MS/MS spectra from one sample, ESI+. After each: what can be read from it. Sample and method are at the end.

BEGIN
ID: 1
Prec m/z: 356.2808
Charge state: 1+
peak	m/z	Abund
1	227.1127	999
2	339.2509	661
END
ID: Ion formula C20H38NO4+; adduct and structure open. A better scan would help confirm this. Much of the strong signal is not assigned to this ion. Elutes at 236 s.

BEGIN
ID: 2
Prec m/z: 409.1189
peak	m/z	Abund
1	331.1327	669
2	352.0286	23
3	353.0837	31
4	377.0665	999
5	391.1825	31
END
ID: Reads as metal adduct ion. A better scan would help confirm this. Confidence 0.79. Elutes at 257 s.

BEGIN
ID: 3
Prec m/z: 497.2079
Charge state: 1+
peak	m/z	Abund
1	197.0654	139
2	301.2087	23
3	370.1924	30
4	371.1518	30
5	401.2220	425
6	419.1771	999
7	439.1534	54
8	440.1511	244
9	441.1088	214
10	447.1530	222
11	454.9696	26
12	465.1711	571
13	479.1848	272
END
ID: Tentative composition C25H30ClN6O3+. A better scan would help confirm this. Elutes at 259 s.

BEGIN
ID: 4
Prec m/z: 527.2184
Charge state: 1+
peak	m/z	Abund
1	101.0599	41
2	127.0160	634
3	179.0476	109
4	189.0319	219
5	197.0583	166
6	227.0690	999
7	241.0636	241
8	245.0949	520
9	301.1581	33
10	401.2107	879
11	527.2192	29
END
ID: Likely formula C22H40O10P2 ([M+H]+, ion C22H41O10P2+). Confidence 0.81. Elutes at 266 s.
Ranked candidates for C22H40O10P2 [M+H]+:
COP(=O)(OC)OCC(CO)(CO)COP(=O)(OC)Oc1ccc(C(C)(C)C)cc1C(C)(C)C (in silico) 0.14
not listed 0.86
Peaks:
527.2192 C22H41O10P2+ (precursor)
401.2107 C20H34O6P+
245.0949 C11H18O4P+
241.0636 C11H14O4P+
227.0690 C7H16O6P+
197.0583 C6H14O5P+
189.0319 C7H10O4P+
179.0476 C6H12O4P+
127.0160 C2H8O4P+
101.0599 C5H9O2+

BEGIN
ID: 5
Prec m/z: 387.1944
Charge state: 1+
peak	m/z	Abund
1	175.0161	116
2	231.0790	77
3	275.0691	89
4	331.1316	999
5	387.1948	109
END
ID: Precursor loses C4H8 to 331.1316. Ranked ion formulas (unconfirmed): C19H32O6P+, score 0.56; C24H28NaO3+, score 0.09. Assuming C19H32O6P+: fragments: 331.1316 C15H24O6P+, 275.0691 C11H16O6P+, 231.0790 C10H16O4P+, 175.0161 C6H8O4P+. Elutes at 272 s.

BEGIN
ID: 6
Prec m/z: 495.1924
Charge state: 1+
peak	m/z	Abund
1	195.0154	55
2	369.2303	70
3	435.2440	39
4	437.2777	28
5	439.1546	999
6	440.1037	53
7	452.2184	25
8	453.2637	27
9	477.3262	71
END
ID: Not annotated. Elutes at 283 s.

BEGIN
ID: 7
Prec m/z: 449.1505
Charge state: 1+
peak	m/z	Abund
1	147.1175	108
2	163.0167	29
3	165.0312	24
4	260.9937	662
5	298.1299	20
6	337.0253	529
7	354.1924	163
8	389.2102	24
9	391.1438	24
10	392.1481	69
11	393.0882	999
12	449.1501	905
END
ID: Precursor loses C4H8 to 393.0882. Small ions: 147.1175 C11H15+. Elutes at 290 s.

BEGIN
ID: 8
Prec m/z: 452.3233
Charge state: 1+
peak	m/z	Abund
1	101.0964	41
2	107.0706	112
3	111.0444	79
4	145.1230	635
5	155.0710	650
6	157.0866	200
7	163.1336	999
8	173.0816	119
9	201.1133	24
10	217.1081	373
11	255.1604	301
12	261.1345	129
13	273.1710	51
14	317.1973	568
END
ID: [M+NH4]+ of C22H42O8, probably Bis[2-(2-butoxyethoxy)ethyl] hexandioate, CCCCOCCOCCOC(=O)CCCCC(=O)OCCOCCOCCCC. Confidence 0.72. Elutes at 294 s.
Ranked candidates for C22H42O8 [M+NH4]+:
Bis[2-(2-butoxyethoxy)ethyl] hexandioate, CCCCOCCOCCOC(=O)CCCCC(=O)OCCOCCOCCCC 0.72
bis[2-[2-(2-methylpropoxy)ethoxy]ethyl] hexanedioate, CC(C)COCCOCCOC(=O)CCCCC(=O)OCCOCCOCC(C)C 0.07
bis[2-(2-butoxyethoxy)ethyl] 3-methylpentanedioate, CCCCOCCOCCOC(=O)CC(C)CC(=O)OCCOCCOCCCC 0.03
not listed 0.18
Peaks:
217.1081 C10H17O5+
173.0816 C8H13O4+
163.1336 C8H19O3+
157.0866 C8H13O3+
155.0710 C8H11O3+
145.1230 C8H17O2+
111.0444 C6H7O2+
107.0706 C4H11O3+
101.0964 C6H13O+

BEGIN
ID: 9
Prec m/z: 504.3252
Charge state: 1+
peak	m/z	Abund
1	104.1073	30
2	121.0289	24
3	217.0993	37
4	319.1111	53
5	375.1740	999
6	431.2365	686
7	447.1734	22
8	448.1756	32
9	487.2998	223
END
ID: Tentative composition C29H47NO4P+. Confidence 0.59. Elutes at 298 s.
Ranked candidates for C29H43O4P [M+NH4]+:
CC(C)(C)c1cc2c(c(C(C)(C)C)c1)OP(=O)(O)Oc1c(cc(C(C)(C)C)cc1C(C)(C)C)C2 0.47
not listed 0.53
Peaks:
487.2998 C29H44O4P+ loss of NH3
431.2365 C25H36O4P+ loss of C4H11N
375.1740 C21H28O4P+
319.1111 C17H20O4P+

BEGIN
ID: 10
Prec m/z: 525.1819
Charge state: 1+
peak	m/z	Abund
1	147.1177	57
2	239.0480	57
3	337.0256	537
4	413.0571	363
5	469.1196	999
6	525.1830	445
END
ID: Tentative composition C25H35O8P2+. Confidence 0.67. Elutes at 309 s.
Ranked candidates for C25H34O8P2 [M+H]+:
CC(C)(C)c1ccc(OP2(=O)OCC3(COP(=O)(Oc4ccccc4)OC3)CO2)c(C(C)(C)C)c1 (in silico) 0.13
not listed 0.87
Peaks:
525.1830 C25H35O8P2+ (precursor)
469.1196 C21H27O8P2+ loss of C4H8
413.0571 C17H19O8P2+
337.0256 C11H15O8P2+
239.0480 C11H12O4P+
147.1177 C11H15+

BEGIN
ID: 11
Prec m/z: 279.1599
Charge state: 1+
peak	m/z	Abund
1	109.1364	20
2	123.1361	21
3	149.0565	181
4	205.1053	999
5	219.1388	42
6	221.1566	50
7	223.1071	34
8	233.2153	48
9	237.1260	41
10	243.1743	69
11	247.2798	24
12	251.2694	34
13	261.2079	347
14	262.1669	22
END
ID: Ion formula C16H23O4+; adduct and structure open. A better scan would help confirm this. Much of the strong signal is not assigned to this ion. Elutes at 314 s.

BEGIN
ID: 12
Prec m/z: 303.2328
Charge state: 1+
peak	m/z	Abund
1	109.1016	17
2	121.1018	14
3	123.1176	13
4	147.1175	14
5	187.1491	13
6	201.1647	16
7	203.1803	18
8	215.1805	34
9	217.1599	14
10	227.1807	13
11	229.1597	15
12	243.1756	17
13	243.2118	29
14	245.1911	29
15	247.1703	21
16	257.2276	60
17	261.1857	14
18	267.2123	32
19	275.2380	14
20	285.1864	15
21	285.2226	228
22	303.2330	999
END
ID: Tentative composition C20H31O2+. A better scan would help confirm this. Confidence 0.84. Elutes at 321 s.
Peaks:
303.2330 C20H31O2+ (precursor)
285.2226 C20H29O+ loss of H2O
275.2380 C19H31O+ loss of CO
267.2123 C20H27+ loss of 2 H2O
261.1857 C17H25O2+ loss of C3H6
257.2276 C19H29+ loss of CH2O2
247.1703 C16H23O2+ loss of C4H8
245.1911 C17H25O+ loss of C3H6O
243.2118 C18H27+ loss of C2H4O2
243.1756 C17H23O+ loss of C3H8O
229.1597 C16H21O+ loss of C4H10O
227.1807 C17H23+ loss of C3H8O2
217.1599 C15H21O+ loss of C5H10O
215.1805 C16H23+ loss of C4H8O2
203.1803 C15H23+
201.1647 C15H21+
187.1491 C14H19+
147.1175 C11H15+
123.1176 C9H15+
121.1018 C9H13+
109.1016 C8H13+

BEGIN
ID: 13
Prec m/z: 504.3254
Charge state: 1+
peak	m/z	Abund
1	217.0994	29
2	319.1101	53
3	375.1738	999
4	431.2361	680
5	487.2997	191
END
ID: Tentative composition C29H47NO4P+. Confidence 0.59. Elutes at 326 s.
Ranked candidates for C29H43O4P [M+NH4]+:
CC(C)(C)c1cc2c(c(C(C)(C)C)c1)OP(=O)(O)Oc1c(cc(C(C)(C)C)cc1C(C)(C)C)C2 0.47
not listed 0.53
Peaks:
487.2997 C29H44O4P+ loss of NH3
431.2361 C25H36O4P+ loss of C4H11N
375.1738 C21H28O4P+
319.1101 C17H20O4P+

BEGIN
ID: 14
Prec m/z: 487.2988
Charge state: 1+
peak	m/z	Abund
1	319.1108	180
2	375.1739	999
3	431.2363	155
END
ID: [M+H]+ of C29H43O4P; best candidate, uncertain: CC(C)(C)c1cc2c(c(C(C)(C)C)c1)OP(=O)(O)Oc1c(cc(C(C)(C)C)cc1C(C)(C)C)C2. Likely class: Organic phosphoric acids and derivatives. Confidence 0.54. Elutes at 337 s.
Ranked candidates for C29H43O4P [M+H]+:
CC(C)(C)c1cc2c(c(C(C)(C)C)c1)OP(=O)(O)Oc1c(cc(C(C)(C)C)cc1C(C)(C)C)C2 0.54
CC(C)(C)c1ccc2c(C(C)(C)C)c1Cc1c(C(C)(C)C)ccc(c1C(C)(C)C)OP(=O)(O)O2 0.04
COP1(=O)Oc2c(cc(C(C)(C)C)cc2C(C)(C)C)-c2cc(C(C)(C)C)cc(C(C)(C)C)c2O1 0.04
CC(C)(C)c1cc2c(c(C(C)(C)C)c1)Cc1c(cc(C(C)(C)C)cc1C(C)(C)C)OP(=O)(O)O2 0.04
not listed 0.34
Peaks:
431.2363 C25H36O4P+ loss of C4H8
375.1739 C21H28O4P+
319.1108 C17H20O4P+

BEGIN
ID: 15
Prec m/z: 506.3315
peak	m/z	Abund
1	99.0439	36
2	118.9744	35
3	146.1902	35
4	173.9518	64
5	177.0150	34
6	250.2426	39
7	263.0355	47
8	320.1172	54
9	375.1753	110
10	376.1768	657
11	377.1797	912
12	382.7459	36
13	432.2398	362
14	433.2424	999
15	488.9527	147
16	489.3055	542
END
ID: Tentative composition C29H47NO4P+. What was isolated is the M+2 isotope of that ion. Elutes at 339 s.

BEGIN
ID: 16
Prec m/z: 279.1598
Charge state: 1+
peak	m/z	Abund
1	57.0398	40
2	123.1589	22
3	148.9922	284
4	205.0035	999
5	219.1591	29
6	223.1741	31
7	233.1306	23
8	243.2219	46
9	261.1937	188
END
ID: Ion formula C16H23O4+; adduct and structure open. A better scan would help confirm this. Much of the strong signal is not assigned to this ion. Elutes at 348 s.

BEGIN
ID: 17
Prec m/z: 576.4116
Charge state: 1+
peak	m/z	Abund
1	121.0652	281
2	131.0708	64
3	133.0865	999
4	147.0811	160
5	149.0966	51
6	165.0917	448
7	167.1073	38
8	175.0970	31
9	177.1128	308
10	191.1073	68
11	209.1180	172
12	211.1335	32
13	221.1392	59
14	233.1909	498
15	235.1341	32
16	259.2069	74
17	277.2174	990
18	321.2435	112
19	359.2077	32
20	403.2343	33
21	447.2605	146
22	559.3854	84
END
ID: [M+NH4]+ of C30H54O9; best candidate, uncertain: Anapoe-X-114, CC(C)(C)CC(C)(C)c1ccc(OCCOCCOCCOCCOCCOCCOCCOCCO)cc1. Likely class: Benzene and substituted derivatives. Confidence 0.61. Elutes at 348 s.
Ranked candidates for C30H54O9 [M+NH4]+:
Anapoe-X-114, CC(C)(C)CC(C)(C)c1ccc(OCCOCCOCCOCCOCCOCCOCCOCCO)cc1 0.61
not listed 0.39
Peaks:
559.3854 C30H55O9+ loss of NH3
447.2605 C22H39O9+
277.2174 C18H29O2+
259.2069 C18H27O+
233.1909 C16H25O+
221.1392 C10H21O5+
209.1180 C12H17O3+
191.1073 C12H15O2+
177.1128 C8H17O4+
165.0917 C10H13O2+
149.0966 C10H13O+
147.0811 C10H11O+
133.0865 C6H13O3+
131.0708 C6H11O3+
121.0652 C8H9O+

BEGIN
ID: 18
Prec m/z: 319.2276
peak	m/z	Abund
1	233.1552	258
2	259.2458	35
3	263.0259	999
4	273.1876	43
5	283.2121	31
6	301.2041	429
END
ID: Tentative composition C20H31O3+. Much of the strong signal is not assigned to this ion. Elutes at 349 s.

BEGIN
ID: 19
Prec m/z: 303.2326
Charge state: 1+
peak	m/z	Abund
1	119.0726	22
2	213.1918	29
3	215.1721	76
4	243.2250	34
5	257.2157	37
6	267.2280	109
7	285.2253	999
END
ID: Likely formula C20H30O2 ([M+H]+, ion C20H31O2+). Elutes at 351 s.

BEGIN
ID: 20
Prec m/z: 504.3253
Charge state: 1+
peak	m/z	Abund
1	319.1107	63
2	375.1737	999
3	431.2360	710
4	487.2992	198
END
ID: Tentative composition C29H47NO4P+. Confidence 0.59. Elutes at 354 s.
Ranked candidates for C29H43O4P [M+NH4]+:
CC(C)(C)c1cc2c(c(C(C)(C)C)c1)OP(=O)(O)Oc1c(cc(C(C)(C)C)cc1C(C)(C)C)C2 0.47
not listed 0.53
Peaks:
487.2992 C29H44O4P+ loss of NH3
431.2360 C25H36O4P+ loss of C4H11N
375.1737 C21H28O4P+
319.1107 C17H20O4P+

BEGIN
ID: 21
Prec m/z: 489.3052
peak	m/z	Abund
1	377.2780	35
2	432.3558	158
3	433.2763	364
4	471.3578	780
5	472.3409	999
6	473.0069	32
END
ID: Tentative composition C29H44O4P+. What was isolated is the M+2 isotope of that ion. Elutes at 359 s.

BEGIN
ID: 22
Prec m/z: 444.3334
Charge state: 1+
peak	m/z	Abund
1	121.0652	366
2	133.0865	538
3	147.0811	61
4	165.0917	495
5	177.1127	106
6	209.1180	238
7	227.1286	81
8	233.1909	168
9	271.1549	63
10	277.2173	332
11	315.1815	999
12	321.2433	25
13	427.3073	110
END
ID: [M+NH4]+ of C24H42O6, probably CC(C)(C)CC(C)(C)c1ccc(OCCOCCOCCOCCOCCO)cc1. Likely class: Benzene and substituted derivatives. Confidence 0.71. Elutes at 361 s.
Ranked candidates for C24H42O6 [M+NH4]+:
CC(C)(C)CC(C)(C)c1ccc(OCCOCCOCCOCCOCCO)cc1 0.71
CCCCCC(C)(C)c1ccc(OCCOCCOCCOCCOCCO)cc1 0.04
not listed 0.25
Peaks:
427.3073 C24H43O6+ loss of NH3
315.1815 C16H27O6+
271.1549 C14H23O5+
233.1909 C16H25O+
227.1286 C12H19O4+
209.1180 C12H17O3+
165.0917 C10H13O2+
147.0811 C10H11O+
121.0652 C8H9O+

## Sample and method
Mass spectrometer: LTQ Velos ETD
Preparation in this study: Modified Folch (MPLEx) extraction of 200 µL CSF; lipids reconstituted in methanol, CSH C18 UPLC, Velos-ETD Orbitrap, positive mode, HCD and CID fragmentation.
Run type: pooled QC
Method: lipidomics LC-MS/MS positive mode
Dataset: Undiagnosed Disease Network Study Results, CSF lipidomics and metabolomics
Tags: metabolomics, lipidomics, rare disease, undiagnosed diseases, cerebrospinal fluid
